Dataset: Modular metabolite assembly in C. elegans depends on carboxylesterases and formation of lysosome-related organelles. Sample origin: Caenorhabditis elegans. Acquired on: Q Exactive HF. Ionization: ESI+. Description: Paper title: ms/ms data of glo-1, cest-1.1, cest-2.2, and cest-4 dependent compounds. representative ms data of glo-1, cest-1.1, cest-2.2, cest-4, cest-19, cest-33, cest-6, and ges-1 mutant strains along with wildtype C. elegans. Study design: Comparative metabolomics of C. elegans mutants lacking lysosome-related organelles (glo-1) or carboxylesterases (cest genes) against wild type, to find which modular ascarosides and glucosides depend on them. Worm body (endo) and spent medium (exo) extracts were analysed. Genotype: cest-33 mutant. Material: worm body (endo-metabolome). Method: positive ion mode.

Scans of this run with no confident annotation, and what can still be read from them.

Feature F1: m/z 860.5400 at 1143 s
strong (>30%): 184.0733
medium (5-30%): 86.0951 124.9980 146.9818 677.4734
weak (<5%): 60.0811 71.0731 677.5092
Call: Tentative composition C46H80NNaO10P+. Another ion of the same compound would help confirm this. Confidence 0.53.
Assigned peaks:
- 60.0811 C3H10N+
- 86.0951 C5H12N+
- 146.9818 C2H5NaO4P+

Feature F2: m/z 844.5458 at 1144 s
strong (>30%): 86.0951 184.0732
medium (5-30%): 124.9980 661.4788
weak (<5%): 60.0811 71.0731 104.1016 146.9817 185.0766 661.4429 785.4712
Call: Tentative composition C46H80NNaO9P+. Confidence 0.64.
Assigned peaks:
- 60.0811 C3H10N+
- 86.0951 C5H12N+

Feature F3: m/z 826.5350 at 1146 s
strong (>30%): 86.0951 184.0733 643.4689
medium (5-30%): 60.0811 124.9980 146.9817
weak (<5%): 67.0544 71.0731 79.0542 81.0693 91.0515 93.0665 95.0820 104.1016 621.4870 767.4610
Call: Tentative composition C46H78NNaO8P+. Confidence 0.84.
Assigned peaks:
- 60.0811 C3H10N+
- 67.0544 C5H7+
- 86.0951 C5H12N+
- 146.9817 C2H5NaO4P+
- 643.4689 C43H63O4+

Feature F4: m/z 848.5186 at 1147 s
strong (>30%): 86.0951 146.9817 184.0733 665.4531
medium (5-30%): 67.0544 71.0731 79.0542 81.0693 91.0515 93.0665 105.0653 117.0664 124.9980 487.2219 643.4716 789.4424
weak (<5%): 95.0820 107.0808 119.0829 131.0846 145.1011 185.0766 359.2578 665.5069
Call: Likely formula C48H76NO8P ([M+Na]+, ion C48H76NNaO8P+). Confidence 0.96.
Assigned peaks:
- 67.0544 C5H7+
- 79.0542 C6H7+
- 81.0693 C6H9+
- 86.0951 C5H12N+
- 131.0846 C10H11+
- 146.9817 C2H5NaO4P+
- 487.2219 C27H36O6P+
- 665.4531 C45H61O4+
- 789.4424 C45H67NaO8P+ (loss of C3H9N)

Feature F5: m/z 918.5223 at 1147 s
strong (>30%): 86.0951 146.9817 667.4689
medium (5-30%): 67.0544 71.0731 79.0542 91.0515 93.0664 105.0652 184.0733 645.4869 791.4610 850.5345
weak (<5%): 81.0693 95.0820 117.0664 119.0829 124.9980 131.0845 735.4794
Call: Small ions: 105.0652 C3H9N2O2+, 79.0542 C6H7+.

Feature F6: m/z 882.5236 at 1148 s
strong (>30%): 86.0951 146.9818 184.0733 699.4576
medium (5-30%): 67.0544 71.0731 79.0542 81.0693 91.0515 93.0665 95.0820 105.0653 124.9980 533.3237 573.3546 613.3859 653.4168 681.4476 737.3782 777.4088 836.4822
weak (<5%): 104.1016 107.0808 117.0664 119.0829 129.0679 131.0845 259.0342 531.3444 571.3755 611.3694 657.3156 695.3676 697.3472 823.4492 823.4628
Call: Small ions: 105.0653 C3H9N2O2+, 81.0693 C6H9+, 79.0542 C6H7+.

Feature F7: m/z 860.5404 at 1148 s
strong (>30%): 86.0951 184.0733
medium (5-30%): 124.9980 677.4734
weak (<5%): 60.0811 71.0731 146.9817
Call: Tentative composition C46H80NNaO10P+. Another ion of the same compound would help confirm this. Confidence 0.64.
Assigned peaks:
- 60.0811 C3H10N+
- 86.0951 C5H12N+
- 146.9817 C2H5NaO4P+

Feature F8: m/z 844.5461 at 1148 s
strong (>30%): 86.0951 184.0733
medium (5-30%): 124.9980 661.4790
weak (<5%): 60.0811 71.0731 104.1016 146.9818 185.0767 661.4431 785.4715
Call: Tentative composition C46H80NNaO9P+. Confidence 0.64.
Assigned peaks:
- 60.0811 C3H10N+
- 86.0951 C5H12N+

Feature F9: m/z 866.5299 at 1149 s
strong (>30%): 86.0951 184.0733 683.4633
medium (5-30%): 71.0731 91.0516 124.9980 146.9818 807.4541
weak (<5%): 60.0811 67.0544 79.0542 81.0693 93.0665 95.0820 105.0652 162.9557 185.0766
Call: Tentative composition C48H78NNaO9P+. Another ion of the same compound would help confirm this. Confidence 0.73.
Assigned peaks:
- 67.0544 C5H7+
- 86.0951 C5H12N+
- 146.9818 C2H5NaO4P+
- 807.4541 C45H69NaO9P+ (loss of C3H9N)

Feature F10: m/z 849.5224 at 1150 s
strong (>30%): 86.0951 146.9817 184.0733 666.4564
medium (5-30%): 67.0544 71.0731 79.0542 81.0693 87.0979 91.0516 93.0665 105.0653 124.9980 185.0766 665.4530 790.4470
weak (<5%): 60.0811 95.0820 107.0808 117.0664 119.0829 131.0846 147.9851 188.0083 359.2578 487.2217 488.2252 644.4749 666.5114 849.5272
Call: Tentatively the lipid PC 40:10 (C48H76NO8P, [M+Na]+). What was isolated is the M+1 isotope of that ion. Confidence 0.86.

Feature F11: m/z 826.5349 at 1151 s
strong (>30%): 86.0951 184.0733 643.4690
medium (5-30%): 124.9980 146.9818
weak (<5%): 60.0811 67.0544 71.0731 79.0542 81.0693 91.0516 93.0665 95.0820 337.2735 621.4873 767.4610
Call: Tentative composition C46H78NNaO8P+. Confidence 0.84.
Assigned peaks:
- 60.0811 C3H10N+
- 67.0544 C5H7+
- 86.0951 C5H12N+
- 146.9818 C2H5NaO4P+
- 643.4690 C43H63O4+

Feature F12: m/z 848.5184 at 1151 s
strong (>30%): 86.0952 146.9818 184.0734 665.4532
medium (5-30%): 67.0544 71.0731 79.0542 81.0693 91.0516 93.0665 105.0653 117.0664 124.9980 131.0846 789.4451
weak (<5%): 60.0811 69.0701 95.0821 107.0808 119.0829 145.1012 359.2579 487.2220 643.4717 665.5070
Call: Likely formula C48H76NO8P ([M+Na]+, ion C48H76NNaO8P+). Confidence 0.96.
Assigned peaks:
- 67.0544 C5H7+
- 79.0542 C6H7+
- 81.0693 C6H9+
- 86.0952 C5H12N+
- 131.0846 C10H11+
- 146.9818 C2H5NaO4P+
- 487.2220 C27H36O6P+
- 665.4532 C45H61O4+

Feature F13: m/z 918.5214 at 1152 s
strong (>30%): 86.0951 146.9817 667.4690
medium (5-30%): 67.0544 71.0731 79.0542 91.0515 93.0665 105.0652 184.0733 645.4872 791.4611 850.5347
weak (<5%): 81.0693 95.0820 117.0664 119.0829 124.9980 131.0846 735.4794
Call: Small ions: 105.0652 C3H9N2O2+, 79.0542 C6H7+.

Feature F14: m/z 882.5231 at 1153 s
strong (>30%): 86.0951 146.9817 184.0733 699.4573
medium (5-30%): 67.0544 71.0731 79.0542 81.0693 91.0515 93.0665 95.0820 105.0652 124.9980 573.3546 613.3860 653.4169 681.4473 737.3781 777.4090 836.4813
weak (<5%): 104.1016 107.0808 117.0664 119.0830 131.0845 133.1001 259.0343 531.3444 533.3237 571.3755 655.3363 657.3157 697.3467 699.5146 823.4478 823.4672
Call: Small ions: 105.0652 C3H9N2O2+, 81.0693 C6H9+, 79.0542 C6H7+.

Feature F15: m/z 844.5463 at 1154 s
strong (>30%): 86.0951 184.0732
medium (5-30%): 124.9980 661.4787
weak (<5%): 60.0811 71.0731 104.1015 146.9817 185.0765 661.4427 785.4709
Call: Tentative composition C46H80NNaO9P+. Confidence 0.64.
Assigned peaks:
- 60.0811 C3H10N+
- 86.0951 C5H12N+

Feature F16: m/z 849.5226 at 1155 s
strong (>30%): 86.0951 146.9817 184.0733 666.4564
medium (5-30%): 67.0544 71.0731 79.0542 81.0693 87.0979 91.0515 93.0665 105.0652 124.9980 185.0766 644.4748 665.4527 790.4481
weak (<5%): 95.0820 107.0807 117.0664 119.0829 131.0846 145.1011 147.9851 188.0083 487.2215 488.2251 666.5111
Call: Tentatively the lipid PC 40:10 (C48H76NO8P, [M+Na]+). What was isolated is the M+1 isotope of that ion. Confidence 0.87.
